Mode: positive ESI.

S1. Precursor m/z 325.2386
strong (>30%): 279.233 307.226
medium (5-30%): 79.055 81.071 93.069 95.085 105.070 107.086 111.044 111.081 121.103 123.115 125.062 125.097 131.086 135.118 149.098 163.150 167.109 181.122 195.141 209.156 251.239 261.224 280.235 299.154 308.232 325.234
Precursor loses CH2O2 to 279.233, C2H2O3 to 251.239. Assigned ions: 307.226 C19H31O3+, 279.233 C18H31O2+. Ion C19H33O4+, likely [M+H]+ of C19H32O4; structure open. Estimated probability 0.85. Eluted at 370 s.
Chance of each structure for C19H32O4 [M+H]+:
- Protolichesterinic acid, C=C1C(=O)OC(CCCCCCCCCCCCC)C1C(=O)O: 17%
- [(2R)-4-methyl-5-oxo-2-tridecyl-2H-furan-3-yl] formate, CCCCCCCCCCCCCC1OC(=O)C(C)=C1OC=O: 5%
- other: 78%

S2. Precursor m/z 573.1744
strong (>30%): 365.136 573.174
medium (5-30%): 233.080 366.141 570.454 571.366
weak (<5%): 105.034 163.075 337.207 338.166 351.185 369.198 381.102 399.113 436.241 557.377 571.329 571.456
Best ion formula, uncertain: C30H30NaO10+. Another ion of the same compound would help confirm this. Estimated probability 0.69. Eluted at 402 s.

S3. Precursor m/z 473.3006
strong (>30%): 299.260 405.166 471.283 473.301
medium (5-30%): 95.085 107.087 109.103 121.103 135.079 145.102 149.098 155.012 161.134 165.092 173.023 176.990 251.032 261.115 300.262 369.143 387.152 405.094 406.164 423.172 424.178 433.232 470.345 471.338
Low-mass fragments fit 161.134 C12H17+, 145.102 C11H13+, 121.103 C9H13+. No confident formula. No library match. Eluted at 382 s.

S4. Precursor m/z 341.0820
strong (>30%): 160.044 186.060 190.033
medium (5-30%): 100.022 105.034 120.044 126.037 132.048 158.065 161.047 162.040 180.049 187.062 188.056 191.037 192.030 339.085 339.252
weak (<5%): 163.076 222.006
Tentative formulas, best first: C14H17N2O6S+, score 0.40. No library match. Eluted at 371 s.

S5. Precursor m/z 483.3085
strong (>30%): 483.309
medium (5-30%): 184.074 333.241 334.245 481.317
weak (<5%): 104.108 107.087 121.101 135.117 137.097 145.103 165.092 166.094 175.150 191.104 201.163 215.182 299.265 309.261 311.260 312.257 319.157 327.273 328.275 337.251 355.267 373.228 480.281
Low-mass fragments fit 145.103 C11H13+, 135.117 C10H15+, 104.108 C5H14NO+. No confident formula. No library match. Eluted at 373 s.

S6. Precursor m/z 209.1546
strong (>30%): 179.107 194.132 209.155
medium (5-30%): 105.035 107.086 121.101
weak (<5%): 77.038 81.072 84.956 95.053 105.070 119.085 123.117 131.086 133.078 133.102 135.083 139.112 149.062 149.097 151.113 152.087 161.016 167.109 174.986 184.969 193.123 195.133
Peaks explained: 179.107 C11H15O2+, 121.101 C9H13+, 107.086 C8H11+, 105.035 C7H5O+. Ion C13H21O2+, likely [M+H]+ of C13H20O2; structure open. Estimated probability 0.81. Eluted at 354 s.

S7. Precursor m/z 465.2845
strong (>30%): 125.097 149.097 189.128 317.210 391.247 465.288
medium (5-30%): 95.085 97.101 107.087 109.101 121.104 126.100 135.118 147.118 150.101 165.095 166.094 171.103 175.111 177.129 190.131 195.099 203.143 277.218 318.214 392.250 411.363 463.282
Low-mass fragments fit 135.118 C10H15+, 107.087 C8H11+, 97.101 C7H13+. No confident formula. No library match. Eluted at 392 s.

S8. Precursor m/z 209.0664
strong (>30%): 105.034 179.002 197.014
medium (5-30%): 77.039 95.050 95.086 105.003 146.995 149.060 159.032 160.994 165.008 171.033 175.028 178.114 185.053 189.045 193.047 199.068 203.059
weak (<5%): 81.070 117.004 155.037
The ion at 105.034 would be the monomer if this is a proton-bound dimer. No confident formula. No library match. Eluted at 405 s.

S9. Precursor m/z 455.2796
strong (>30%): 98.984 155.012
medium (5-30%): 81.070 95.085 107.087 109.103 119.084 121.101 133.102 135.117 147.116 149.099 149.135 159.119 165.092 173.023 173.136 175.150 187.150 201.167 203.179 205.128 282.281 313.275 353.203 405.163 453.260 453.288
Ion C21H44O8P+, likely [M+H]+ of C21H43O8P; structure open. Class: Glycerophospholipids. A better scan would help confirm this. Estimated probability 0.88. Eluted at 384 s.
Chance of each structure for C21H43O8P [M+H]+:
- CCCCCCCCCCCCCCCC(=O)OCC(O)COP(=O)(O)OCCO (in silico): 14%
- CCCCCCCCCCCCCC(=O)OCC(O)COP(=O)(O)OCC(O)CC: 6%
- CCCCCCCCCCCCCCCC(=O)OCC(COP(=O)(O)O)OCCO: 4%
- other: 76%

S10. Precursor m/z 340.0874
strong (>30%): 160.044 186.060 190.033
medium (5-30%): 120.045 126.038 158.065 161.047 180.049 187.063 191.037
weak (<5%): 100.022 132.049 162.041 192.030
Tentative formulas, best first: C15H18NO6S+, score 0.54. The first would be C15H17NO6S as [M+H]+. Under C15H18NO6S+: assigned ions: 190.033 C10H8NOS+, 186.060 C8H12NO2S+, 180.049 C9H10NOS+, 160.044 C6H10NO2S+. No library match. Eluted at 369 s.

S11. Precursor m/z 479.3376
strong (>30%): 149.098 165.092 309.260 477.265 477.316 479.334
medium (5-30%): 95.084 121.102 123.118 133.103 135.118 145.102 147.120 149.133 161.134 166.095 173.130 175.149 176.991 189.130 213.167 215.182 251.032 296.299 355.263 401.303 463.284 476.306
Low-mass fragments fit 149.133 C11H17+, 149.098 C10H13O+, 145.102 C11H13+. No confident formula. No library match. Eluted at 383 s.

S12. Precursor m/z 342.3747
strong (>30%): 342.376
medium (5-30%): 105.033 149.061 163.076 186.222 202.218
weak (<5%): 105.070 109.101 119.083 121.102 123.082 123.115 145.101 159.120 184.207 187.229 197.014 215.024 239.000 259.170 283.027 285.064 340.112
Fragment formulas: 202.218 C12H28NO+, 186.222 C12H28N+. Ion C22H48NO+, likely [M]+ of C22H48NO; structure open. Eluted at 357 s.

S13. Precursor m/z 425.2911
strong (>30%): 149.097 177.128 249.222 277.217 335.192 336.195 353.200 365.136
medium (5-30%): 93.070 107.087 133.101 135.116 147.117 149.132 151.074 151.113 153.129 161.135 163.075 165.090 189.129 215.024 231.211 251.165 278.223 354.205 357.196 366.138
Fragments: 277.217 C18H29O2+, 177.128 C12H17O+. Best ion formula, uncertain: C24H41O6+. Estimated probability 0.53. Eluted at 392 s.
Chance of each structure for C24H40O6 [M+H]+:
- muqubilone, CC(=O)CCCC(C)(C)C(=O)CCC(C)=CCCC1(C)CCC(C(C)C(=O)O)OO1: 28%
- other: 72%

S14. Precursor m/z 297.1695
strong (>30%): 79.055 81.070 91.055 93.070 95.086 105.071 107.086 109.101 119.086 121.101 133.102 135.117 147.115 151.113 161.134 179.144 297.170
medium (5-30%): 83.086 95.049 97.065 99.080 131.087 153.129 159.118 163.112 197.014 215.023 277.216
Precursor loses C6H10O5 to 135.117. Best ion formula, uncertain: C16H25O5+. This spectrum alone may not be enough to confirm it. Estimated probability 0.53. Eluted at 401 s.

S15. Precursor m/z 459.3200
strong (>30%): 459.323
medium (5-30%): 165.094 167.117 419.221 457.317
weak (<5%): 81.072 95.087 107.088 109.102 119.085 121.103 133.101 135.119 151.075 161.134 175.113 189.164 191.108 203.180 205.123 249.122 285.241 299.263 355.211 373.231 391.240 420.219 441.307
Low-mass fragments fit 121.103 C9H13+, 109.102 C8H13+, 95.087 C7H11+. No confident formula. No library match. Eluted at 369 s.

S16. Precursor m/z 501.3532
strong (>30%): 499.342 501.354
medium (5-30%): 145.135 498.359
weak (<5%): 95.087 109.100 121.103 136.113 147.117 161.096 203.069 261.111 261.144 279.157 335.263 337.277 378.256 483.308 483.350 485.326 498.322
Low-mass fragments fit 136.113 C9H14N+, 121.103 C9H13+. No confident formula. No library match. Eluted at 379 s.

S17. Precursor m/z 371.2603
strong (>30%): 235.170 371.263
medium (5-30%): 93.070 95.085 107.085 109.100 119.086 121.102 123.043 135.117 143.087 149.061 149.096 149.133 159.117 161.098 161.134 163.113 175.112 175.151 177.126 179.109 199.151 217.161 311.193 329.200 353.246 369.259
Fragments: 235.170 C15H23O2+, 175.112 C12H15O+, 135.117 C10H15+. Likely 3-oxochola-4,6-dien-24-oate, CC(CCC(=O)O)C1CCC2C3C=CC4=CC(=O)CCC4(C)C3CCC12C (C24H34O3, [M+H]+). Class: Steroids and steroid derivatives. Estimated probability 0.82. Eluted at 385 s.
Chance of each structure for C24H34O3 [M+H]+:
- 3-oxochola-4,6-dien-24-oate, CC(CCC(=O)O)C1CCC2C3C=CC4=CC(=O)CCC4(C)C3CCC12C: 82%
- C=CCC1CC2=CC(=O)CCC2(C)C2CCC3(C)C(CC(=O)O)CCC3C12: 3%
- other: 15%

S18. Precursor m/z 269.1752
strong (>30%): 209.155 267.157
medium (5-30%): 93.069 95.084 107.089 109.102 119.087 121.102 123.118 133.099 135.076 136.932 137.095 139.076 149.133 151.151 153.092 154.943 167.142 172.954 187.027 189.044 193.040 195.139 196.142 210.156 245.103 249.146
Precursor loses C2H4O2 to 209.155. Fragments: 209.155 C13H21O2+, 195.139 C12H19O2+, 149.133 C11H17+, 139.076 C8H11O2+, 123.118 C9H15+, 109.102 C8H13+. Best ion formula, uncertain: C15H25O4+. Estimated probability 0.80. Eluted at 356 s.
Chance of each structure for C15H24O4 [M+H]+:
- methyl 10-acetyloxy-3,7-dimethyldeca-2,6-dienoate, COC(=O)C=C(C)CCC=C(C)CCCOC(C)=O: 14%
- 1-(5-oxo-2H-furan-4-yl)nonyl acetate, CCCCCCCCC(OC(C)=O)C1=CCOC1=O: 6%
- CC(=O)OC(CC=C(C)CCC=C(C)C)C(=O)CO: 5%
- other: 75%

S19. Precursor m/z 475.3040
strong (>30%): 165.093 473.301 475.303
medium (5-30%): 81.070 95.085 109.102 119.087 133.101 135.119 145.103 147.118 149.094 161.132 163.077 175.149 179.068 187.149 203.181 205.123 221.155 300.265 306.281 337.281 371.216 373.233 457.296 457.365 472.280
Low-mass fragments fit 147.118 C11H15+, 133.101 C10H13+, 109.102 C8H13+. No confident formula. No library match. Eluted at 369 s.

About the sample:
Source: Homo sapiens
Acquired on: impact
Study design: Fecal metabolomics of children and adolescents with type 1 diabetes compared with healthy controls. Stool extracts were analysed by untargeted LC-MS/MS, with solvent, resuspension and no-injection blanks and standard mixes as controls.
Extract: methanol-water (1:1)
Clinical group: healthy
Method: C18 reverse phase, positive ESI, Bruker Maxis Impact
Material: feces
Dataset: SEED Grants - - Fecal
Keywords: GNPS, SEED Grants, Metabolomics, Fecal
